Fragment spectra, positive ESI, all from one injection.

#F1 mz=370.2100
**High, > 50 %** 110.071 [C5H8N3+]
**Mid, 10–50 %** 352.198 [C16H26N5O4+ (loss of H2O)] 239.114 [C10H15N4O3+] 70.065 [C4H8N+]
**Low, ≤ 10 %** 370.206 [C16H28N5O5+ (precursor)] 251.150 [C12H19N4O2+] 223.156 [C11H19N4O+] 213.124 [C10H17N2O3+] 195.088 166.098 [C8H12N3O+] 156.077 [C6H10N3O2+] 116.071 86.097 [C5H12N+] 84.081 [C5H10N+]
Which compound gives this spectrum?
Likely formula C16H27N5O5 ([M+H]+, ion C16H28N5O5+). Confidence 0.74. RT 26 s.

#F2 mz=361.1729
**High, > 50 %** 201.123 [C9H17N2O3+] 187.144 [C9H19N2O2+] 147.076 [C5H11N2O3+] 130.050 [C5H8NO3+] 86.097 [C5H12N+] 72.081 [C4H10N+] 70.065 [C4H8N+]
**Mid, 10–50 %** 230.114 [C9H16N3O4+] 200.140 [C9H18N3O2+] 133.061 [C4H9N2O3+] 129.102 [C6H13N2O+] 116.071 [C5H10NO2+] 84.081 [C5H10N+] 84.045 [C4H6NO+]
Identity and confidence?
Likely formula C14H24N4O7 ([M+H]+, ion C14H25N4O7+). Confidence 0.97. RT 27 s.
Chance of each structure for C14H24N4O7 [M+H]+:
Glu-Val-Asn, CC(C)C(NC(=O)C(N)CCC(=O)O)C(=O)NC(CC(N)=O)C(=O)O 0.09
Glu-Asn-Val, CC(C)C(NC(=O)C(CC(N)=O)NC(=O)C(N)CCC(=O)O)C(=O)O 0.03
not listed 0.88

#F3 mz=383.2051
**High, > 50 %** 110.071 [C5H8N3+]
**Mid, 10–50 %** 252.109 [C10H14N5O3+] 156.077 [C6H10N3O2+] 84.081 [C5H10N+] 70.066 [C4H8N+]
**Low, ≤ 10 %** 253.093 [C10H13N4O4+] 207.088 [C9H11N4O2+] 204.086 [C8H14NO5+] 191.118 [C11H15N2O+] 138.055 [C7H8NO2+] 130.086 [C6H12NO2+] 116.070 [C5H10NO2+] 86.097 [C5H12N+] 72.081 [C4H10N+]
What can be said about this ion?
[M+H]+ of C16H26N6O5; a weak lead is CC(C)CC(NC(=O)C(CC(N)=O)NC(=O)C(N)Cc1cnc[nH]1)C(=O)O or something close to it. Class: Polypeptides. Confidence 0.51. RT 27 s.

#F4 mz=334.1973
**High, > 50 %** 187.144 [C9H19N2O2+]
**Mid, 10–50 %** 215.139 [C10H19N2O3+] 137.060 [C8H9O2+] 101.071 [C4H9N2O+] 86.096 [C5H12N+] 85.028 [C4H5O2+] 74.060 [C3H8NO+] 70.065 [C4H8N+]
**Low, ≤ 10 %** 316.188 [C14H26N3O5+ (loss of H2O)] 213.124 [C10H17N2O3+] 192.066 172.039 [C10H6NO2+] 143.118 [C7H15N2O+] 84.081 [C5H10N+]
What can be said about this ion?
Ion formula probably C14H28N3O6+. Confidence 0.79. RT 32 s.
Chance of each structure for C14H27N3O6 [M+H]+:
Thr-Ile-Thr, CCC(C)C(NC(=O)C(N)C(C)O)C(=O)NC(C(=O)O)C(C)O 0.07
Thr-Leu-Thr, CC(C)CC(NC(=O)C(N)C(C)O)C(=O)NC(C(=O)O)C(C)O 0.04
not listed 0.89

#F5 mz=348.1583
**High, > 50 %** 217.119 [C9H17N2O4+] 201.123 [C9H17N2O3+] 86.097 [C5H12N+] 70.065 [C4H8N+]
**Mid, 10–50 %** 281.149 [C14H21N2O4+ (loss of H5NOS)] 247.111 [C10H19N2O3S+] 199.108 [C9H15N2O3+] 187.144 [C9H19N2O2+] 173.129 [C8H17N2O2+] 171.113 [C8H15N2O2+] 104.053 [C4H10NS+] 84.081 [C5H10N+] 74.060 [C3H8NO+] 56.050 [C3H6N+]
What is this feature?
[M+H]+ of C14H25N3O5S; a weak lead is Met-Pro-Thr, CSCCC(N)C(=O)N1CCCC1C(=O)NC(C(=O)O)C(C)O or something close to it. Class: Carboxylic acids and derivatives. Confidence 0.51. RT 35 s.
Chance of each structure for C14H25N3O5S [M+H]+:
Met-Pro-Thr, CSCCC(N)C(=O)N1CCCC1C(=O)NC(C(=O)O)C(C)O 0.41
not listed 0.59

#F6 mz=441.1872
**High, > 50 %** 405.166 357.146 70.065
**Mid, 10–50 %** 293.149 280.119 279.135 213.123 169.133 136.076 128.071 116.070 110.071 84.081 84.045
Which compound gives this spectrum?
Neutral losses: 2 H2O to 405.166, C6H10O5 to 279.135. Small ions: 136.076 C8H10NO+, 128.071 C6H10NO2+, 116.070 C5H10NO2+, 110.071 C5H8N3+, 84.081 C5H10N+, 84.045 C4H6NO+, 70.065 C4H8N+. Commonly read as 136.076 (tyrosine immonium), 110.071 (histidine immonium), 70.065 (proline immonium), though other structures fit. Formula candidates: C21H25N6O5+ (score 0.18, explains 97%); C21H33N2O4S2+ (score 0.11, explains 94%); C20H29N2O9+ (score 0.09, explains 87%). RT 36 s.

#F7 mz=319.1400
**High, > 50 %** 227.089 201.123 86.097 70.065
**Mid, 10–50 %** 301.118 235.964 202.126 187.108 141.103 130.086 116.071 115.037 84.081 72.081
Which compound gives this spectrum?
Small ions: 141.103 C7H13N2O+, 130.086 C6H12NO2+, 116.071 C5H10NO2+, 86.097 C5H12N+, 84.081 C5H10N+, 72.081 C4H10N+, 70.065 C4H8N+. Commonly read as 86.097 (leucine or isoleucine immonium), 84.081 (lysine or pipecolate immonium), 70.065 (proline immonium), though other structures fit. Formula candidates: C15H19N4O4+ (score 0.32, explains 80%). RT 37 s.

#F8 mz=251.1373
**High, > 50 %** 166.086 [C9H12NO2+ (loss of C2H8NNaO)] 154.084 [C6H13NNaO2+ (loss of C5H7NO)] 140.068 [C5H11NNaO2+] 121.028 [C7H5O2+] 120.081 [C8H10N+]
**Mid, 10–50 %** 236.127 156.077 140.034 [C6H6NO3+] 110.072 85.065 [C5H9O+] 84.081 [C5H10N+] 70.065 [C4H8N+] 69.034 [C4H5O+] 60.045 [C2H6NO+]
Annotation?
Likely formula C11H20N2O3 ([M+Na]+, ion C11H20N2NaO3+). Class: Carboxylic acids and derivatives. This scan alone may not settle the call. Confidence 0.80. RT 48 s.
Chance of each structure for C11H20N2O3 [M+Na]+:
Leucylproline, CC(C)CC(N)C(=O)N1CCCC1C(=O)O 0.08
Pro-ile, CCC(C)C(NC(=O)C1CCCN1)C(=O)O 0.05
H-Ile-Pro-OH, CCC(C)C(N)C(=O)N1CCCC1C(=O)O 0.03
not listed 0.84

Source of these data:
Organism or sample type: Homo sapiens
Acquired on: Q Exactive
Preparation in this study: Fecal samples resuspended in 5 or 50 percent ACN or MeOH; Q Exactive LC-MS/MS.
Material: feces
Extract: 5% acetonitrile
Title: Fecal characterization test dataset
Tags: feces
Accession: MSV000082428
